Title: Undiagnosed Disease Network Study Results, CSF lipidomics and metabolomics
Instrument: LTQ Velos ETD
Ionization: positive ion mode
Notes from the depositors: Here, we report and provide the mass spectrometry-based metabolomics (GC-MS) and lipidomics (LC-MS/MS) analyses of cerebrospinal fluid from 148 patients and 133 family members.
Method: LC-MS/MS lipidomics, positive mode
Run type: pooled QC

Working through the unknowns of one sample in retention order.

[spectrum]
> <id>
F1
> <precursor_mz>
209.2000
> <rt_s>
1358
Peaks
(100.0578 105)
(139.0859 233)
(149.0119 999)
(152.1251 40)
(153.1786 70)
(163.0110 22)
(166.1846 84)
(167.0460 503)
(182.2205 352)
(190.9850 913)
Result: Best ion formula, uncertain: C13H25N2+. This scan alone may not settle the call. Much of the strong signal is not assigned to this ion.

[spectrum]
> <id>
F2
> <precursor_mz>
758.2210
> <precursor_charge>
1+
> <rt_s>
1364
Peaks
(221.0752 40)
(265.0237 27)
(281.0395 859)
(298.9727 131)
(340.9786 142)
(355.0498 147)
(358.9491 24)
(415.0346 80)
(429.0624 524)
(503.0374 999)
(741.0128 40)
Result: Reads as siloxane background ion. This scan alone may not settle the call.

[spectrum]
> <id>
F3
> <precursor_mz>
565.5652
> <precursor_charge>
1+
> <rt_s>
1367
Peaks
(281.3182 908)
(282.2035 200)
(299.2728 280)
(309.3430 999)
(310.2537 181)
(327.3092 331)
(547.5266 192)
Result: Best ion formula, uncertain: C36H73N2O2+. This scan alone may not settle the call. Much of the strong signal is not assigned to this ion.

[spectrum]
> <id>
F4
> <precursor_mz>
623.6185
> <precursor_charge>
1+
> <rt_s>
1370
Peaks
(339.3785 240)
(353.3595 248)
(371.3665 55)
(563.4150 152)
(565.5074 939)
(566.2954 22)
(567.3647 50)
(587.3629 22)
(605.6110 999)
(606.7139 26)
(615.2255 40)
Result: Reads as inorganic or metal-containing ion. This scan alone may not settle the call.

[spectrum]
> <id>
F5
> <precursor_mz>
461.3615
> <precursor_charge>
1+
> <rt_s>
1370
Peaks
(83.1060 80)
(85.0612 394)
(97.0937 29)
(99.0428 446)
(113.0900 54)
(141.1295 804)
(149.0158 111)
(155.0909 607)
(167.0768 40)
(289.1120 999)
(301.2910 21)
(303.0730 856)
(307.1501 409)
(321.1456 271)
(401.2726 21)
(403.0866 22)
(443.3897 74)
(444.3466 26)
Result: Best ion formula, uncertain: C29H49O4+. This scan alone may not settle the call. Much of the strong signal is not assigned to this ion.

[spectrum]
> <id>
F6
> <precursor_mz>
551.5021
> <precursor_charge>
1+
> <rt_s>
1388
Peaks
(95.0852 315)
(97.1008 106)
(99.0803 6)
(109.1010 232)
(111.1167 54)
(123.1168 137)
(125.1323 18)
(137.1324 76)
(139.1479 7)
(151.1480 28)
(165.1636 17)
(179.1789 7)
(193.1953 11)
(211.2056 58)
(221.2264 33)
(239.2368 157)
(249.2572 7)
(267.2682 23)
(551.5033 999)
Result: Ion formula C35H67O4+; adduct and structure open. Likely class: Glycerolipids.
Peak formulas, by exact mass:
551.5033 = precursor
267.2682 = C18H35O+
239.2368 = C16H31O+
221.2264 = C16H29+
211.2056 = C14H27O+
165.1636 = C12H21+
151.1480 = C11H19+
137.1324 = C10H17+
125.1323 = C9H17+
123.1168 = C9H15+
111.1167 = C8H15+
109.1010 = C8H13+
97.1008 = C7H13+
95.0852 = C7H11+

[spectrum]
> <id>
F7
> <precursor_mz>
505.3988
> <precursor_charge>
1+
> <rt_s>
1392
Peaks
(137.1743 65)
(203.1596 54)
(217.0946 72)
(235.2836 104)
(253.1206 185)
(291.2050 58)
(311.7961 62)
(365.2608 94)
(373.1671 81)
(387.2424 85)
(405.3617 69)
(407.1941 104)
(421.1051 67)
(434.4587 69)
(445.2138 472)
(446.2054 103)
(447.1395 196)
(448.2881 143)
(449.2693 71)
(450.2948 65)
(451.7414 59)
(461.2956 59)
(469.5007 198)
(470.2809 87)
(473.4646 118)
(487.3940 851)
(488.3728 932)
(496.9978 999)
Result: Best ion formula, uncertain: C30H53N2O4+.

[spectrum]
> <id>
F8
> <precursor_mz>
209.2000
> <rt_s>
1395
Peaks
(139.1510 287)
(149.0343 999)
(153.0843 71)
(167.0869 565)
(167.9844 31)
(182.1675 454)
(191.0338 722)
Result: Best ion formula, uncertain: C13H25N2+. This scan alone may not settle the call. Much of the strong signal is not assigned to this ion.

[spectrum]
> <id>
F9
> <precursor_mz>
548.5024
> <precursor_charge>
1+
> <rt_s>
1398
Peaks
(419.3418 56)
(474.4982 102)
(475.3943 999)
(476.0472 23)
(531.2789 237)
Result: Ion formula C35H66NO3+; adduct and structure open. This scan alone may not settle the call. Much of the strong signal is not assigned to this ion.

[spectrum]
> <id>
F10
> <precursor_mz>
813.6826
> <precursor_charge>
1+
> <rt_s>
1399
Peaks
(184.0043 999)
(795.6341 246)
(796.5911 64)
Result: Best ion formula, uncertain: C47H94N2O6P+. This scan alone may not settle the call.

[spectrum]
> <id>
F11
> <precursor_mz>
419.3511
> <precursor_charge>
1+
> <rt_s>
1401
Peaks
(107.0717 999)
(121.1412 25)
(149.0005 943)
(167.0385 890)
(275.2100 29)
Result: Best ion formula, uncertain: C27H47O3+. This scan alone may not settle the call. Much of the strong signal is not assigned to this ion.

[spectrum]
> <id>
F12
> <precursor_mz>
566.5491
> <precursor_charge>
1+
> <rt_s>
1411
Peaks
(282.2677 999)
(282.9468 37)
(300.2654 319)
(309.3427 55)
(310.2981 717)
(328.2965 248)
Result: Ion formula C36H72NO3+; adduct and structure open. This scan alone may not settle the call. Much of the strong signal is not assigned to this ion.

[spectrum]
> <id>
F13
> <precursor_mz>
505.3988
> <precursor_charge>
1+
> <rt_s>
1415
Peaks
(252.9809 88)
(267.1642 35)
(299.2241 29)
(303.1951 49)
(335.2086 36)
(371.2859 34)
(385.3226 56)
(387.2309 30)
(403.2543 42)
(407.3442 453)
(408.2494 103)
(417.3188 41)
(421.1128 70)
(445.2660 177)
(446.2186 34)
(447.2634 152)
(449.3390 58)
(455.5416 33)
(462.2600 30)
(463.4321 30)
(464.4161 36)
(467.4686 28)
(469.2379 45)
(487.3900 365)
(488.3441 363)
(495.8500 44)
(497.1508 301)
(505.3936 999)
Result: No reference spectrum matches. No confident formula. Precursor loses H2O to 487.3900, C4H8 to 449.3390.

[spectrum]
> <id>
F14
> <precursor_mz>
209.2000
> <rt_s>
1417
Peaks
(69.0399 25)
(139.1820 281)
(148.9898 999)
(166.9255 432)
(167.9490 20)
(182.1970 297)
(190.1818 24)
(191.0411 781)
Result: Best ion formula, uncertain: C13H25N2+. This scan alone may not settle the call. Much of the strong signal is not assigned to this ion.

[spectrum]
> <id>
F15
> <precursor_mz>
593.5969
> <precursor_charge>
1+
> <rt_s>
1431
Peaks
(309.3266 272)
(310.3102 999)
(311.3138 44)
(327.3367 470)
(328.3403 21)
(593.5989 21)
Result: Likely CCCCCCCCCCCCCCCCCC(=O)NCCNC(=O)CCCCCCCCCCCCCCCCC or a close isomer (C38H76N2O2, [M+H]+).
Possible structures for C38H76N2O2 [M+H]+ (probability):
CCCCCCCCCCCCCCCCCC(=O)NCCNC(=O)CCCCCCCCCCCCCCCCC 75%
not listed 25%
Peak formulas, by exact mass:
593.5989 = precursor
327.3367 = C20H43N2O+
310.3102 = C20H40NO+
309.3266 = C20H41N2+

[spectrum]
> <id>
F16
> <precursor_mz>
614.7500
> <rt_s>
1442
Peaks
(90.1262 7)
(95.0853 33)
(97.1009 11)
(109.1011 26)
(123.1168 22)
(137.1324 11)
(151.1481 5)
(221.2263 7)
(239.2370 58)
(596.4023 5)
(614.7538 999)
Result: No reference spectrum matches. No confident formula. Small ions: 151.1481 C11H19+, 137.1324 C10H17+, 123.1168 C9H15+, 109.1011 C8H13+, 97.1009 C7H13+, 95.0853 C7H11+.

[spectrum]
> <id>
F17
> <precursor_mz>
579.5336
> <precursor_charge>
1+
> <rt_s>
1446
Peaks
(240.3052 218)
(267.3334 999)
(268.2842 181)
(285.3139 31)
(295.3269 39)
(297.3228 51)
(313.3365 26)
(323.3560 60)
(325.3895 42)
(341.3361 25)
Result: Ion formula C37H71O4+; adduct and structure open. This scan alone may not settle the call. Much of the strong signal is not assigned to this ion.

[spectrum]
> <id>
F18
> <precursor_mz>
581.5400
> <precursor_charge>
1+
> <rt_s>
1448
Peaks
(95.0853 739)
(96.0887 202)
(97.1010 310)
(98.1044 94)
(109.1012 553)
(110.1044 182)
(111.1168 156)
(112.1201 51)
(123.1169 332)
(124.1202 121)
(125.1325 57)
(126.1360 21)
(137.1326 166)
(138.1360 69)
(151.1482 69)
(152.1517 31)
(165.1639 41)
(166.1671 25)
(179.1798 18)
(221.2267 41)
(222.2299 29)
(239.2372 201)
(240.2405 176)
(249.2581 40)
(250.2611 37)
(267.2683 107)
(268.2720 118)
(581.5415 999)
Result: Best ion formula, uncertain: C37H71O4+. The selected precursor is its M+2 isotope peak.

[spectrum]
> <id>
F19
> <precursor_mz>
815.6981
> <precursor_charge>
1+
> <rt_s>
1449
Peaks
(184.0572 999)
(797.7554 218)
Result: Ion formula C47H96N2O6P+; adduct and structure open. This scan alone may not settle the call. Much of the strong signal is not assigned to this ion.
